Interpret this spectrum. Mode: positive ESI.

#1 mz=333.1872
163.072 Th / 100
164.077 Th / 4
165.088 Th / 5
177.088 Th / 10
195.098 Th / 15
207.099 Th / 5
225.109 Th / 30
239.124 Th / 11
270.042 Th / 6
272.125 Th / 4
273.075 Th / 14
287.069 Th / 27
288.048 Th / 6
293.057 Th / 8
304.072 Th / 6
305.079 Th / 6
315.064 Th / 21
[M+H]+ of C12H24N6O5; a weak lead is COCNc1nc(N(CO)COC)nc(N(COC)COC)n1 or something close to it. (p = 0.50). tR 3.7 min.
Assigned peaks: 163.072 C6H7N6+; 165.088 C6H9N6+; 177.088 C7H9N6+; 239.124 C9H15N6O2+ (loss of C3H10O3)

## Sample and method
Sample origin: Alternaria
Mass spectrometer: Q Exactive
Sample: time: 3 weeks; method: C18 reverse phase, positive ESI, Q Exactive; material: fungal culture extract; extract: ethyl acetate
Study: Chemical and Genetic Fungal Diversity
Accession: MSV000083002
